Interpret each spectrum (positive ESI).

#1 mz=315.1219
57.0704; 4
86.0602; 4
88.0756; 4
100.0757; 8
105.0335; 18 (C7H5O+)
106.0863; 6
149.0598; 100 (C9H9O2+)
150.0631; 13
296.2939; 41
297.2973; 14
298.3055; 4
Call: Ion formula probably C18H19O5+. This ion alone may not settle the call. Estimated probability 0.63. Retention time: 5.1 min.

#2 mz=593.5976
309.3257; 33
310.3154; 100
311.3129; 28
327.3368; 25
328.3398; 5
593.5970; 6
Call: Ion formula probably C38H77N2O2+. This spectrum alone may not be enough to confirm it. Some main peaks are unassigned, so the spectrum may be mixed. Retention time: 6.5 min.

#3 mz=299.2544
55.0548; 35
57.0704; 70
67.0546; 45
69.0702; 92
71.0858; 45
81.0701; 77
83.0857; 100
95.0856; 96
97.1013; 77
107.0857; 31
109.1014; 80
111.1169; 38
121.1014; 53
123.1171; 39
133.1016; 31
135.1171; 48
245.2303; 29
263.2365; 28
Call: By mass alone: 97.1013 C7H13+, 95.0856 C7H11+, 83.0857 C6H11+, 81.0701 C6H9+, 71.0858 C5H11+, 69.0702 C5H9+, 67.0546 C5H7+, 57.0704 C4H9+, 55.0548 C4H7+. Retention time: 5.3 min.

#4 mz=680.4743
57.0704; 22 (C4H9+ from *C(C)(C)C)
327.0782; 15 (C18H16O4P+)
383.1410; 44 (C22H24O4P+)
384.1510; 11 (C22H25O4P+•)
439.2041; 68 (C26H32O4P+)
440.2080; 22
495.1995; 5
495.2665; 100 (C30H40O4P+)
496.2701; 42
497.2821; 6 (C30H42O4P+)
551.3292; 44 (C34H48O4P+)
552.3324; 16
607.3912; 35 (C38H56O4P+ (C4H11N lost))
608.3962; 18 (C38H57O4P+•)
663.4536; 20 (C42H64O4P+ (NH3 lost))
664.4575; 11 (C42H65O4P+•)
Call: Likely Tris(2,4-di-tert-butylphenyl)phosphate, CC(C)(C)c1ccc(OP(=O)(Oc2ccc(C(C)(C)C)cc2C(C)(C)C)Oc2ccc(C(C)(C)C)cc2C(C)(C)C)c(C(C)(C)C)c1 (C42H63O4P, [M+NH4]+). Likely class: Organic phosphoric acids and derivatives. Estimated probability 0.86. Retention time: 7.7 min.
Structure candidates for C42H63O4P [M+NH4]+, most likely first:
- Tris(2,4-di-tert-butylphenyl)phosphate, CC(C)(C)c1ccc(OP(=O)(Oc2ccc(C(C)(C)C)cc2C(C)(C)C)Oc2ccc(C(C)(C)C)cc2C(C)(C)C)c(C(C)(C)C)c1 86%
- none of these 14%

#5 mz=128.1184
59.0609; 24 (C2H7N2+ (C4H7N lost))
59.9307; 22
60.0449; 9
70.0655; 53 (C4H8N+ (C2H6N2 lost))
83.0606; 6 (C4H7N2+ (C2H7N lost))
85.0070; 13
85.0398; 11
85.0762; 38 (C4H9N2+ (C2H5N lost))
86.0065; 17
86.9412; 7
104.9519; 16
111.0918; 100 (C6H11N2+ (NH3 lost))
111.9684; 6
112.0950; 8
112.9669; 7
116.9721; 25
118.9676; 42
128.1184; 12 (C6H14N3+ (precursor))
Call: Ion C6H14N3+, likely [M+H]+ of C6H13N3; structure open. Estimated probability 0.76. Retention time: 7.8 min.

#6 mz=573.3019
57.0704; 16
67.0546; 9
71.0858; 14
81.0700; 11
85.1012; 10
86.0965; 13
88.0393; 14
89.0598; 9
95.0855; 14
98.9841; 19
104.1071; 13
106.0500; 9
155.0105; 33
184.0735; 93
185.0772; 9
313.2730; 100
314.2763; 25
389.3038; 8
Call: By mass alone: 106.0500 C3H8NO3+, 104.1071 C5H14NO+, 95.0855 C7H11+, 89.0598 C4H9O2+, 88.0393 C3H6NO2+, 86.0965 C5H12N+, 85.1012 C6H13+, 81.0700 C6H9+, 71.0858 C5H11+, 67.0546 C5H7+, 57.0704 C4H9+. Retention time: 5.2 min.

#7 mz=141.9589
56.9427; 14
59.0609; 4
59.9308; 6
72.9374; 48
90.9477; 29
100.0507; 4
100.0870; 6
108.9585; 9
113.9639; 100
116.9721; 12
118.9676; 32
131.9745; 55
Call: Reads as inorganic or metal-containing ion. Estimated probability 0.80. Retention time: 5.5 min.

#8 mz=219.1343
95.0613; 22 (C5H7N2+)
109.0777; 20
110.0715; 42 (C5H8N3+)
111.0929; 20 (C6H11N2+)
112.0870; 39 (C5H10N3+)
124.0888; 17
136.0889; 49
137.0826; 83 (C6H9N4+ (C4H6N2 lost))
138.1027; 28 (C7H12N3+ (C3H3N3 lost))
151.1001; 16
161.0842; 22
175.1000; 17
176.0955; 16
177.1162; 44
178.1088; 95 (C8H12N5+ (C2H3N lost))
179.0930; 100
202.1124; 26
219.1365; 40 (C10H15N6+ (precursor))
Call: Ion formula probably C10H15N6+. This ion alone may not settle the call. Estimated probability 0.71. Retention time: 6.1 min.

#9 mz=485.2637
67.0546; 6 (C5H7+)
69.0702; 6 (C5H9+)
81.0700; 8 (C6H9+)
93.0702; 5 (C7H9+)
95.0855; 9 (C7H11+)
98.9841; 9
119.0857; 6 (C9H11+)
127.0156; 9
148.9976; 65 (C2H7NaO4P+)
155.0108; 10
183.0419; 10
223.0345; 7 (C5H13NaO6P+)
269.2257; 6
287.2370; 5
337.2737; 12
361.2736; 6 (C21H38NaO3+)
377.2661; 7 (C21H38NaO4+)
485.2643; 100 (C23H43NaO7P+ (precursor))
Call: Tentatively CCCCCC=CCC=CCCCCCCCC(=O)OCC(O)COP(=O)(O)OCC or a related isomer (C23H43O7P, [M+Na]+). Likely class: Glycerophospholipids. Estimated probability 0.56. Retention time: 6.0 min.
Structure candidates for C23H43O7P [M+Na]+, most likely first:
- CCCCCC=CCC=CCCCCCCCC(=O)OCC(O)COP(=O)(O)OCC 56%
- CCCCCC=CCC=CCCCCCCCC(=O)OC(CO)COP(=O)(O)OCC (in silico) 3%
- none of these 41%

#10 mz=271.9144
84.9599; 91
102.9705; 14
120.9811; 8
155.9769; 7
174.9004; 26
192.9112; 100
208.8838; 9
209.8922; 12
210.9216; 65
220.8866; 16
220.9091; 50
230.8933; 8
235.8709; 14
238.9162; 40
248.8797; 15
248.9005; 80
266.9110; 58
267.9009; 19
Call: Reads as inorganic or metal-containing ion. Estimated probability 0.80. Retention time: 7.9 min.

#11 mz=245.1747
57.0707; 5 (C4H9+)
81.0706; 4
83.0862; 5 (C6H11+)
97.1015; 23 (C7H13+)
107.0863; 4
124.0872; 100
125.0964; 32 (C8H13O+)
143.1084; 4
171.1039; 3
189.1152; 22
Call: Ion formula probably C13H25O4+. This ion alone may not settle the call. Estimated probability 0.88. Retention time: 4.9 min.

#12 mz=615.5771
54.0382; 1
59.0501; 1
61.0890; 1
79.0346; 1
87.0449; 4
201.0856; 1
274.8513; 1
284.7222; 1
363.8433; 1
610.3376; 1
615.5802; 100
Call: By mass alone: 87.0449 C4H7O2+, 59.0501 C3H7O+. Retention time: 6.5 min.

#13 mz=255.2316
55.0549; 28 (C4H7+)
57.0704; 80 (C4H9+)
69.0702; 60 (C5H9+)
71.0859; 52 (C5H11+)
81.0701; 64 (C6H9+)
83.0857; 69 (C6H11+)
85.1013; 27 (C6H13+)
93.0699; 30 (C7H9+)
95.0855; 69 (C7H11+)
97.1012; 56 (C7H13+)
109.1026; 36
121.1013; 43 (C9H13+)
123.1186; 28
135.1171; 30 (C10H15+)
149.1346; 34
173.1328; 100
219.2143; 34
255.2311; 31 (C16H31O2+ (precursor))
Call: Composition C16H31O2+; not identified further. Estimated probability 1.00. Retention time: 5.5 min.

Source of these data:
Species: Mus musculus
MS platform: Q-Exactive
Preparation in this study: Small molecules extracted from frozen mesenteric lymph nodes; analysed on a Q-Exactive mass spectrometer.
Sample metadata: medium: high-fat diet; material: mesenteric lymph node; genotype: LDLR knockout
Study: Mouse Mesenteric Lymph Node Metabolites
Tags: Mouse, Lymph Node
